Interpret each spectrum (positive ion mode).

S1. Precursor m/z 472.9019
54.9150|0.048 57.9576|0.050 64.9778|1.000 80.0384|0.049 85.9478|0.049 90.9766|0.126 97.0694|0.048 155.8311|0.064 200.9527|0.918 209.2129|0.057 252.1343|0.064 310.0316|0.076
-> Reads as inorganic or metal-containing ion. A better scan would help confirm this. Retention 4.6 min.

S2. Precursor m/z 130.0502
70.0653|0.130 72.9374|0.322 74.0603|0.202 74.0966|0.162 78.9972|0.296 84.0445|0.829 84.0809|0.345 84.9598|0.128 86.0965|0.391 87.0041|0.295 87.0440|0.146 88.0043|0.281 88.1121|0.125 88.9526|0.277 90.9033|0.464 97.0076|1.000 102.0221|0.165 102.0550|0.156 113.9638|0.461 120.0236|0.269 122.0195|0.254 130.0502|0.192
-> The ion is C5H8NO3+. Some main peaks are unassigned, so the spectrum may be mixed. Retention 0.7 min.

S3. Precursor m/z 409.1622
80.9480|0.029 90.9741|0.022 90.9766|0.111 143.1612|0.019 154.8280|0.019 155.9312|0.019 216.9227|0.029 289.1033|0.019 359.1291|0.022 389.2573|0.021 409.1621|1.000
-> Tentative composition C22H26NaO6+. A better scan would help confirm this. Retention 5.4 min.

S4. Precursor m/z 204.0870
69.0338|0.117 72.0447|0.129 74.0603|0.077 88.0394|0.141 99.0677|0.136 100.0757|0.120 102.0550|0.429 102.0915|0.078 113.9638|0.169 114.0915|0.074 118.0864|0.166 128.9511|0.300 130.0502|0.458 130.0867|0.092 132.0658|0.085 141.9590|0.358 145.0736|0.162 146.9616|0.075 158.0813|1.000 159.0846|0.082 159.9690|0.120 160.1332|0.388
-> Tentative composition C8H14NO5+. Class: Carboxylic acids and derivatives. Retention 0.7 min.
Assigned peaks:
- 69.0338 C4H5O+ loss of C4H9NO4
- 72.0447 C3H6NO+ loss of C5H8O4
- 74.0603 C3H8NO+ loss of C5H6O4
- 88.0394 C3H6NO2+ loss of C5H8O3
- 100.0757 C5H10NO+ loss of C3H4O4
- 102.0550 C4H8NO2+ loss of C4H6O3
- 102.0915 C5H12NO+ loss of C3H2O4
- 114.0915 C6H12NO+ loss of C2H2O4
- 118.0864 C5H12NO2+ loss of C3H2O3
- 130.0502 C5H8NO3+ loss of C3H6O2
- 130.0867 C6H12NO2+ loss of C2H2O3
- 132.0658 C5H10NO3+ loss of C3H4O2
- 158.0813 C7H12NO3+ loss of CH2O2

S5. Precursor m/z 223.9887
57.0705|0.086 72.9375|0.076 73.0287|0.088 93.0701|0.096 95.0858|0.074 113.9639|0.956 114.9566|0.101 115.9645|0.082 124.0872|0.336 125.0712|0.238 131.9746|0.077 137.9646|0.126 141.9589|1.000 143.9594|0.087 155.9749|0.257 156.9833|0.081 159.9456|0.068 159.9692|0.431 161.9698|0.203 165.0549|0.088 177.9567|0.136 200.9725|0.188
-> Reads as inorganic or metal-containing ion. Retention 6.0 min.

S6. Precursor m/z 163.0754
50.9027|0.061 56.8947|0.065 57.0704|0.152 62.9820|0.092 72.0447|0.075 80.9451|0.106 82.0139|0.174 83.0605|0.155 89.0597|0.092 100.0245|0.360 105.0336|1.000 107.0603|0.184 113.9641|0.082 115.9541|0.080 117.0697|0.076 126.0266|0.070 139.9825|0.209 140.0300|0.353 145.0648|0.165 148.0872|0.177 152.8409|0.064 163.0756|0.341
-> The ion is C10H11O2+. Retention 4.9 min.

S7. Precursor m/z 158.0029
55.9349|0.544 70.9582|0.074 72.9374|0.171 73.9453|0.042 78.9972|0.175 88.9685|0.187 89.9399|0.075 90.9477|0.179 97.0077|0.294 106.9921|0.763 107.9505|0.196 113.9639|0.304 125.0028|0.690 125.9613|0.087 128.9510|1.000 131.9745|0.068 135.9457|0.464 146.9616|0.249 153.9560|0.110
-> Reads as inorganic or metal-containing ion. A better scan would help confirm this. Retention 2.2 min.

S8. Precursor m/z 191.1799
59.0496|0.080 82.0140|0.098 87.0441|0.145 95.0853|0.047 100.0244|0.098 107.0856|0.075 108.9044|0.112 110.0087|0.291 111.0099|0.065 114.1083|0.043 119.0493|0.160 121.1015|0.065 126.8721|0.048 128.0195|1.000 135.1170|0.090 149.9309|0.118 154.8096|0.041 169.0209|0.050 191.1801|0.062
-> The ion is C14H23+. A better scan would help confirm this. Some main peaks are unassigned, so the spectrum may be mixed. Retention 5.9 min.

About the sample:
Mass spectrometer: Q Exactive
Study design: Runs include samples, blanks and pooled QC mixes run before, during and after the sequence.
Title: Laboratory UC Berkeley Metabolomics
